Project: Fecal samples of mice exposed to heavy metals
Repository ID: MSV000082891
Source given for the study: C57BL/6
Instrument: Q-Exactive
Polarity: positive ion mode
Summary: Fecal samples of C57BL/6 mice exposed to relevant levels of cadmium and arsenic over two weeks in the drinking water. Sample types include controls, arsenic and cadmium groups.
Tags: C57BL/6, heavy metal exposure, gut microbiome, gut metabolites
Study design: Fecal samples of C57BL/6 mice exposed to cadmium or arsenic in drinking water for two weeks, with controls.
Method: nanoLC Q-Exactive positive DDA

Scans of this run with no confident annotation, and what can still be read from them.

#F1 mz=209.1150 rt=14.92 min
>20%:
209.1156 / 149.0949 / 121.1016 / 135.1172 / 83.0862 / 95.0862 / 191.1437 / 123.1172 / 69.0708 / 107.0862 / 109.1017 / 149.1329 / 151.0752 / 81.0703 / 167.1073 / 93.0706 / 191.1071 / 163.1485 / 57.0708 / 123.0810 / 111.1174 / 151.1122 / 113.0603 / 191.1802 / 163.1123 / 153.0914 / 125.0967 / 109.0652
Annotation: Best ion formula, uncertain: C10H18NaO3+. This spectrum alone may not be enough to confirm it. Confidence 0.72.
Peak formulas, by exact mass: 57.0708 C4H9+; 69.0708 C5H9+; 81.0703 C6H9+; 83.0862 C6H11+; 93.0706 C7H9+; 95.0862 C7H11+; 107.0862 C8H11+; 109.0652 C7H9O+; 109.1017 C8H13+; 111.1174 C8H15+ (C2H3NaO3 lost); 113.0603 C6H9O2+ (C4H9NaO lost); 121.1016 C9H13+ (CH5NaO3 lost); 123.0810 C8H11O+ (C2H7NaO2 lost); 123.1172 C9H15+ (CH3NaO3 lost); 125.0967 C8H13O+ (C2H5NaO2 lost); 135.1172 C10H15+ (H3NaO3 lost); 149.0949 C8H14NaO+ (C2H4O2 lost); 151.1122 C10H15O+ (H3NaO2 lost); 153.0914 C9H13O2+ (CH5NaO lost); 167.1073 C10H15O2+ (H3NaO lost); 209.1156 C10H18NaO3+ (precursor)

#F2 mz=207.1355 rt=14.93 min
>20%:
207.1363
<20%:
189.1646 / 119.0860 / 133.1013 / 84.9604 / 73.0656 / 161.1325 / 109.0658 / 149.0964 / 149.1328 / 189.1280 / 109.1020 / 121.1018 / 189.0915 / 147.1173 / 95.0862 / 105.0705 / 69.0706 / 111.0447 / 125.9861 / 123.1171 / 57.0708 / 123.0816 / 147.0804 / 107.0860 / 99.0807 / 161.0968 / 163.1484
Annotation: Best ion formula, uncertain: C11H20NaO2+. This ion alone may not settle the call. Confidence 0.50.
Peak formulas, by exact mass: 57.0708 C4H9+; 69.0706 C5H9+; 73.0656 C4H9O+; 95.0862 C7H11+; 99.0807 C6H11O+; 105.0705 C8H9+; 107.0860 C8H11+; 109.0658 C7H9O+ (C4H11NaO lost); 109.1020 C8H13+ (C3H7NaO2 lost); 119.0860 C9H11+ (C2H9NaO2 lost); 121.1018 C9H13+ (C2H7NaO2 lost); 123.0816 C8H11O+ (C3H9NaO lost); 123.1171 C9H15+ (C2H5NaO2 lost); 133.1013 C10H13+ (CH7NaO2 lost); 147.1173 C11H15+ (H5NaO2 lost); 149.1328 C11H17+ (H3NaO2 lost); 207.1363 C11H20NaO2+ (precursor)

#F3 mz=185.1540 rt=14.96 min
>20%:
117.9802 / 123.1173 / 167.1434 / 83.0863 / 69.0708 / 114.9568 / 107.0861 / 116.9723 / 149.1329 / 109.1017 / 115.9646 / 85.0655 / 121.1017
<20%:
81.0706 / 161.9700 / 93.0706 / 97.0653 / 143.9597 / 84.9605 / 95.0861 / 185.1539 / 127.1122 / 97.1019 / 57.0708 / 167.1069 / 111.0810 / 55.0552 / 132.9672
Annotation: C11H21O2+; most likely C11H20O2 as [M+H]+. No structure assigned. Confidence 0.82.
Peak formulas, by exact mass: 55.0552 C4H7+; 57.0708 C4H9+; 69.0708 C5H9+; 81.0706 C6H9+; 83.0863 C6H11+; 85.0655 C5H9O+; 93.0706 C7H9+ (C4H12O2 lost); 95.0861 C7H11+ (C4H10O2 lost); 97.0653 C6H9O+ (C5H12O lost); 97.1019 C7H13+ (C4H8O2 lost); 107.0861 C8H11+ (C3H10O2 lost); 109.1017 C8H13+ (C3H8O2 lost); 111.0810 C7H11O+ (C4H10O lost); 121.1017 C9H13+ (C2H8O2 lost); 123.1173 C9H15+ (C2H6O2 lost); 127.1122 C8H15O+ (C3H6O lost); 149.1329 C11H17+ (2 H2O lost); 167.1434 C11H19O+ (H2O lost); 185.1539 C11H21O2+ (precursor)

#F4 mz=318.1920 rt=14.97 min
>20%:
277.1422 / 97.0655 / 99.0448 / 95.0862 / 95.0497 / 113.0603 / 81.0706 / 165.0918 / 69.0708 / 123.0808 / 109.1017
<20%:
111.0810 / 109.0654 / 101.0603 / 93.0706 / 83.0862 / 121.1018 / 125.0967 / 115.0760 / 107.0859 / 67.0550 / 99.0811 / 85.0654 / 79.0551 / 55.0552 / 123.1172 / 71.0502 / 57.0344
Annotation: C15H28NO6+; most likely C15H24O6 as [M+NH4]+. No structure assigned. Confidence 0.86.
Peak formulas, by exact mass: 55.0552 C4H7+; 57.0344 C3H5O+; 67.0550 C5H7+; 69.0708 C5H9+; 71.0502 C4H7O+; 79.0551 C6H7+; 81.0706 C6H9+; 83.0862 C6H11+; 85.0654 C5H9O+; 93.0706 C7H9+; 95.0497 C6H7O+; 95.0862 C7H11+; 97.0655 C6H9O+; 99.0448 C5H7O2+; 99.0811 C6H11O+; 101.0603 C5H9O2+; 107.0859 C8H11+; 109.0654 C7H9O+; 109.1017 C8H13+; 111.0810 C7H11O+; 113.0603 C6H9O2+; 115.0760 C6H11O2+; 121.1018 C9H13+; 123.0808 C8H11O+; 123.1172 C9H15+; 125.0967 C8H13O+; 165.0918 C10H13O2+

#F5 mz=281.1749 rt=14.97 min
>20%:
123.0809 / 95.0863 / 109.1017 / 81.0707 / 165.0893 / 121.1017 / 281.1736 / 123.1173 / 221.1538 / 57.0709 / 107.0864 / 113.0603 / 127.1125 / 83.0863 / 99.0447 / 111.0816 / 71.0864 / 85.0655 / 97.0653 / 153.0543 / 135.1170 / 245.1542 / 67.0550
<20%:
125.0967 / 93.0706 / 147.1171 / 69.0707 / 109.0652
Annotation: Best ion formula, uncertain: C16H25O4+. Confidence 0.78.
Peak formulas, by exact mass: 57.0709 C4H9+; 67.0550 C5H7+; 69.0707 C5H9+; 71.0864 C5H11+; 81.0707 C6H9+; 83.0863 C6H11+; 85.0655 C5H9O+; 93.0706 C7H9+; 95.0863 C7H11+; 97.0653 C6H9O+; 99.0447 C5H7O2+; 107.0864 C8H11+; 109.0652 C7H9O+; 109.1017 C8H13+; 111.0816 C7H11O+; 113.0603 C6H9O2+; 121.1017 C9H13+; 123.0809 C8H11O+; 123.1173 C9H15+; 125.0967 C8H13O+; 127.1125 C8H15O+; 135.1170 C10H15+; 147.1171 C11H15+; 245.1542 C16H21O2+ (2 H2O lost); 281.1736 C16H25O4+ (precursor)

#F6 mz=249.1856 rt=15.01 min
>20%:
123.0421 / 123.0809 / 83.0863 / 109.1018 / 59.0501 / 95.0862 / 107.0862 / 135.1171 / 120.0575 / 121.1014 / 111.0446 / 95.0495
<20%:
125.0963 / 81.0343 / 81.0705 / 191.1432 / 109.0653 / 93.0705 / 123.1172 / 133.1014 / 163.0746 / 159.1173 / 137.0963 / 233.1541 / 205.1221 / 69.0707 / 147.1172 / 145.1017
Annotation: C16H25O2+; most likely C16H24O2 as [M+H]+. No structure assigned. Confidence 0.84.
Peak formulas, by exact mass: 59.0501 C3H7O+; 69.0707 C5H9+; 81.0343 C5H5O+; 81.0705 C6H9+; 83.0863 C6H11+; 93.0705 C7H9+; 95.0495 C6H7O+; 95.0862 C7H11+; 107.0862 C8H11+; 109.0653 C7H9O+; 109.1018 C8H13+; 111.0446 C6H7O2+; 120.0575 C8H8O+•; 121.1014 C9H13+; 123.0809 C8H11O+; 123.1172 C9H15+; 125.0963 C8H13O+; 133.1014 C10H13+; 135.1171 C10H15+; 137.0963 C9H13O+; 145.1017 C11H13+; 147.1172 C11H15+; 159.1173 C12H15+ (C4H10O2 lost); 191.1432 C13H19O+ (C3H6O lost); 233.1541 C15H21O2+ (CH4 lost)

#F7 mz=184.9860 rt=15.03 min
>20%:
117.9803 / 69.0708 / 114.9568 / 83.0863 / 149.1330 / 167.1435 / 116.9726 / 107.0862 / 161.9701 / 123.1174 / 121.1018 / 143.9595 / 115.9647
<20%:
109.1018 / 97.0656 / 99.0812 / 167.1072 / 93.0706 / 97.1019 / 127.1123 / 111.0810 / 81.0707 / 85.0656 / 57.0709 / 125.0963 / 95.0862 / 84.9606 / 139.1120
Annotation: No confident match or formula.

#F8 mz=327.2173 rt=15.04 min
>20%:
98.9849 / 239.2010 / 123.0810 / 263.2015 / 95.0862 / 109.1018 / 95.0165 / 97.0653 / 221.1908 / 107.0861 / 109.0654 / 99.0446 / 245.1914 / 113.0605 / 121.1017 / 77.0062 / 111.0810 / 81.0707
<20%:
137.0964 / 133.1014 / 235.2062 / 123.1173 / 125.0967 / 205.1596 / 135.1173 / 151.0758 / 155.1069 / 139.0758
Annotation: C18H31O5+; most likely C18H30O5 as [M+H]+. No structure assigned. This scan alone may not settle the call. Confidence 0.87.
Peak formulas, by exact mass: 81.0707 C6H9+; 95.0862 C7H11+; 97.0653 C6H9O+; 99.0446 C5H7O2+; 107.0861 C8H11+; 109.0654 C7H9O+; 109.1018 C8H13+; 111.0810 C7H11O+; 113.0605 C6H9O2+; 121.1017 C9H13+; 123.0810 C8H11O+; 123.1173 C9H15+; 125.0967 C8H13O+; 133.1014 C10H13+; 135.1173 C10H15+; 137.0964 C9H13O+; 139.0758 C8H11O2+; 151.0758 C9H11O2+; 155.1069 C9H15O2+; 205.1596 C14H21O+; 221.1908 C15H25O+; 235.2062 C16H27O+ (C2H4O4 lost); 239.2010 C15H27O2+ (C3H4O3 lost); 245.1914 C17H25O+ (CH6O4 lost); 263.2015 C17H27O2+ (CH2O2 + H2O lost)

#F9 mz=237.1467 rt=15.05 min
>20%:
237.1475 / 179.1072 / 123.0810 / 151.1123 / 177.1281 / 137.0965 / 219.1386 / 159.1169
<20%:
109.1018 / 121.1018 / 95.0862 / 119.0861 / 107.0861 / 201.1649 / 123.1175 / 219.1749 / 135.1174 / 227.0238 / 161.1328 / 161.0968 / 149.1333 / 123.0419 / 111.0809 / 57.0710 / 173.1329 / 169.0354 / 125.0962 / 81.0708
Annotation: Best ion formula, uncertain: C12H22NaO3+. This scan alone may not settle the call. Confidence 0.77.
Peak formulas, by exact mass: 57.0710 C4H9+; 81.0708 C6H9+; 95.0862 C7H11+; 107.0861 C8H11+; 109.1018 C8H13+; 111.0809 C7H11O+; 119.0861 C9H11+; 121.1018 C9H13+; 123.0419 C5H8NaO2+; 123.0810 C8H11O+; 123.1175 C9H15+; 125.0962 C8H13O+; 135.1174 C10H15+; 137.0965 C9H13O+; 149.1333 C11H17+ (CH5NaO3 lost); 151.1123 C10H15O+ (C2H7NaO2 lost); 159.1169 C12H15+ (H7NaO3 lost); 161.1328 C12H17+ (H5NaO3 lost); 177.1281 C12H17O+ (H5NaO2 lost); 237.1475 C12H22NaO3+ (precursor)

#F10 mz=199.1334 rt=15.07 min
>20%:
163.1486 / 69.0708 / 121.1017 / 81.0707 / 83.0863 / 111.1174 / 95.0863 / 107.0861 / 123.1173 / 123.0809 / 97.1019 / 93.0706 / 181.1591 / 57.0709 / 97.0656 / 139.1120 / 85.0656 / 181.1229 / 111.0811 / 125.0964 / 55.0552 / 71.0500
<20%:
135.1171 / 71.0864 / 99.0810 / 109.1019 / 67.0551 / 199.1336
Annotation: C11H19O3+; most likely C11H18O3 as [M+H]+. No structure assigned. Confidence 0.81.
Peak formulas, by exact mass: 55.0552 C4H7+; 57.0709 C4H9+; 67.0551 C5H7+; 69.0708 C5H9+; 71.0500 C4H7O+; 71.0864 C5H11+; 81.0707 C6H9+; 83.0863 C6H11+; 85.0656 C5H9O+; 93.0706 C7H9+; 95.0863 C7H11+; 97.0656 C6H9O+; 97.1019 C7H13+; 99.0810 C6H11O+; 107.0861 C8H11+ (C3H8O3 lost); 109.1019 C8H13+ (C3H6O3 lost); 111.0811 C7H11O+ (C4H8O2 lost); 111.1174 C8H15+ (C3H4O3 lost); 121.1017 C9H13+ (C2H6O3 lost); 123.0809 C8H11O+ (C3H8O2 lost); 123.1173 C9H15+ (C2H4O3 lost); 125.0964 C8H13O+ (C3H6O2 lost); 135.1171 C10H15+ (CH2O2 + H2O lost); 139.1120 C9H15O+ (C2H4O2 lost); 181.1229 C11H17O2+ (H2O lost); 199.1336 C11H19O3+ (precursor)

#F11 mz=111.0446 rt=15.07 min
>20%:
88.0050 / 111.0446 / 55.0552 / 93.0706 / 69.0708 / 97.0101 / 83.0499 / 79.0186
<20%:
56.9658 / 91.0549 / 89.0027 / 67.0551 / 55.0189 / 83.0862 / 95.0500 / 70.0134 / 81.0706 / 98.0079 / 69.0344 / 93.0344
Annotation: C6H7O2+; most likely C6H6O2 as [M+H]+. No structure assigned.

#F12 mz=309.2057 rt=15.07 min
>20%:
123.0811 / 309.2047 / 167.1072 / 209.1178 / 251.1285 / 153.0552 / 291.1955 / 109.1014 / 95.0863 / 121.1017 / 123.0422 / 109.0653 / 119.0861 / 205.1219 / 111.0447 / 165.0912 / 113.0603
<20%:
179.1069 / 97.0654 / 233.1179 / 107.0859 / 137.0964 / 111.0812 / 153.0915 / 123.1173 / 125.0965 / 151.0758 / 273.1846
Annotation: Losses from the precursor: H2O to 291.1955. Candidate ion formulas, none certain: C18H29O4+ (82% of fragment height). Under C18H29O4+: assigned ions: 251.1285 C14H19O4+, 209.1178 C12H17O3+, 179.1069 C11H15O2+, 167.1072 C10H15O2+, 165.0912 C10H13O2+, 153.0915 C9H13O2+, 153.0552 C8H9O3+, 151.0758 C9H11O2+, 137.0964 C9H13O+, 125.0965 C8H13O+, 123.1173 C9H15+, 123.0811 C8H11O+, 121.1017 C9H13+, 119.0861 C9H11+, 113.0603 C6H9O2+, 111.0812 C7H11O+, 111.0447 C6H7O2+, 109.1014 C8H13+, 109.0653 C7H9O+, 107.0859 C8H11+, 97.0654 C6H9O+, 95.0863 C7H11+. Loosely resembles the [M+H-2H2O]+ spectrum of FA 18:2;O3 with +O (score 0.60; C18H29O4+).

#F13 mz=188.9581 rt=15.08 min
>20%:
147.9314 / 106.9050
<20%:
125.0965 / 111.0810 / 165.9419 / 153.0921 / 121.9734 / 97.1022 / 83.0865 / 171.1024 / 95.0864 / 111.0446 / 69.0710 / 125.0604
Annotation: Likely inorganic or metal-containing ion. Confidence 0.80.

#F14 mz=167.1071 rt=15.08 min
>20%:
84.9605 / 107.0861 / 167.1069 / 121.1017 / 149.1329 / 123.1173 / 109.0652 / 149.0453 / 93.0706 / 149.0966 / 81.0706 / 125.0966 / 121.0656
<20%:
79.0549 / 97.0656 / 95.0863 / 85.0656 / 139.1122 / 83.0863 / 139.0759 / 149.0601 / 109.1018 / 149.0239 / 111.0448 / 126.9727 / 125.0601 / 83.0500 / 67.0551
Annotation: The ion is C10H15O2+. This scan alone may not settle the call. Confidence 0.97.
Peak formulas, by exact mass: 67.0551 C5H7+; 79.0549 C6H7+ (C4H8O2 lost); 81.0706 C6H9+ (C4H6O2 lost); 83.0500 C5H7O+ (C5H8O lost); 83.0863 C6H11+ (C4H4O2 lost); 85.0656 C5H9O+ (C5H6O lost); 93.0706 C7H9+ (C3H6O2 lost); 95.0863 C7H11+ (C3H4O2 lost); 97.0656 C6H9O+ (C4H6O lost); 107.0861 C8H11+ (C2H4O2 lost); 109.0652 C7H9O+ (C3H6O lost); 109.1018 C8H13+ (C2H2O2 lost); 111.0448 C6H7O2+ (C4H8 lost); 121.0656 C8H9O+ (C2H6O lost); 121.1017 C9H13+ (CH2O2 lost); 123.1173 C9H15+ (CO2 lost); 125.0601 C7H9O2+ (C3H6 lost); 125.0966 C8H13O+ (C2H2O lost); 139.0759 C8H11O2+ (C2H4 lost); 139.1122 C9H15O+ (CO lost); 149.0966 C10H13O+ (H2O lost); 167.1069 C10H15O2+ (precursor)

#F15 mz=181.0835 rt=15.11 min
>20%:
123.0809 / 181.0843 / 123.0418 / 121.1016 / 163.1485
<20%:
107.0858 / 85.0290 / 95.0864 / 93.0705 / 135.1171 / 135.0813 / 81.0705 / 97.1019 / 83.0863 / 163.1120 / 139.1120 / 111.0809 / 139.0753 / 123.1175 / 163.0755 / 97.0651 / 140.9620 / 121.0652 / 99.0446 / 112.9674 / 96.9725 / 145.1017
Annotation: Best ion formula, uncertain: C8H14NaO3+. This spectrum alone may not be enough to confirm it. Confidence 0.72.
Peak formulas, by exact mass: 81.0705 C6H9+; 83.0863 C6H11+ (C2H3NaO3 lost); 85.0290 C4H5O2+ (C4H9NaO lost); 93.0705 C7H9+ (CH5NaO3 lost); 95.0864 C7H11+ (CH3NaO3 lost); 97.0651 C6H9O+ (C2H5NaO2 lost); 97.1019 C7H13+ (CHNaO3 lost); 99.0446 C5H7O2+ (C3H7NaO lost); 107.0858 C8H11+ (H3NaO3 lost); 111.0809 C7H11O+ (CH3NaO2 lost); 121.0652 C8H9O+ (H5NaO2 lost); 123.0418 C5H8NaO2+ (C3H6O lost); 123.0809 C8H11O+ (H3NaO2 lost); 139.0753 C8H11O2+ (H3NaO lost); 181.0843 C8H14NaO3+ (precursor)

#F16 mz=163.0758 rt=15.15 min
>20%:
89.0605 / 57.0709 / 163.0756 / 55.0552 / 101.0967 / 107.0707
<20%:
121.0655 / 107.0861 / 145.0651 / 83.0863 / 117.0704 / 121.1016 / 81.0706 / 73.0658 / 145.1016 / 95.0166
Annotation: The ion is C10H11O2+.

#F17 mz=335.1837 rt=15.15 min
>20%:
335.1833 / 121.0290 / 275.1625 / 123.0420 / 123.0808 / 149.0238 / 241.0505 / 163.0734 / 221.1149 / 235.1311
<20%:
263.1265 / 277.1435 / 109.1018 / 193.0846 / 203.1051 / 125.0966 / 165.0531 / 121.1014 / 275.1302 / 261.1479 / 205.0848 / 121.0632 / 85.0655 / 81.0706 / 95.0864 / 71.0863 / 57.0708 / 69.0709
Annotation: C17H28NaO5+; most likely C17H28O5 as [M+Na]+. No structure assigned. Confidence 0.78.
Peak formulas, by exact mass: 57.0708 C4H9+; 69.0709 C5H9+; 71.0863 C5H11+; 81.0706 C6H9+; 85.0655 C5H9O+; 95.0864 C7H11+; 109.1018 C8H13+; 121.0290 C7H5O2+; 121.0632 C6H10NaO+; 121.1014 C9H13+; 123.0420 C5H8NaO2+; 123.0808 C8H11O+; 125.0966 C8H13O+; 149.0238 C8H5O3+; 163.0734 C8H12NaO2+; 165.0531 C7H10NaO3+; 193.0846 C9H14NaO3+; 203.1051 C11H16NaO2+; 205.0848 C10H14NaO3+; 235.1311 C12H20NaO3+; 261.1479 C14H22NaO3+ (C3H6O2 lost); 263.1265 C13H20NaO4+ (C4H8O lost); 275.1625 C15H24NaO3+ (C2H4O2 lost); 277.1435 C14H22NaO4+ (C3H6O lost); 335.1833 C17H28NaO5+ (precursor)

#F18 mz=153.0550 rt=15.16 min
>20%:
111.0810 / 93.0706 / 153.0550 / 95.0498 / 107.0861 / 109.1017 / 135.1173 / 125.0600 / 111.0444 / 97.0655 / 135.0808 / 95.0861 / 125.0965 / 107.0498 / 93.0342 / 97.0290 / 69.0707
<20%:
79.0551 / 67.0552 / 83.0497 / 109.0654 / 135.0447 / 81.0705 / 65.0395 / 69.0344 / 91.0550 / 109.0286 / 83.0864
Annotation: The ion is C8H9O3+. Confidence 1.00.
Peak formulas, by exact mass: 65.0395 C5H5+ (C3H4O3 lost); 67.0552 C5H7+ (C3H2O3 lost); 69.0344 C4H5O+ (C4H4O2 lost); 69.0707 C5H9+ (C3O3 lost); 79.0551 C6H7+ (C2H2O3 lost); 81.0705 C6H9+ (C2O3 lost); 83.0497 C5H7O+ (C3H2O2 lost); 91.0550 C7H7+ (CH2O3 lost); 93.0342 C6H5O+ (C2H4O2 lost); 95.0498 C6H7O+ (C2H2O2 lost); 97.0290 C5H5O2+ (C3H4O lost); 97.0655 C6H9O+ (C2O2 lost); 107.0498 C7H7O+ (CH2O2 lost); 109.0286 C6H5O2+ (C2H4O lost); 109.0654 C7H9O+ (CO2 lost); 111.0444 C6H7O2+ (C2H2O lost); 125.0600 C7H9O2+ (CO lost); 135.0447 C8H7O2+ (H2O lost); 153.0550 C8H9O3+ (precursor)

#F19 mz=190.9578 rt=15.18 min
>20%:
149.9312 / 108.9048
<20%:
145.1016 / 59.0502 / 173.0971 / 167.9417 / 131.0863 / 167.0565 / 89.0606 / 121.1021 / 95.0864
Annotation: No confident match or formula.
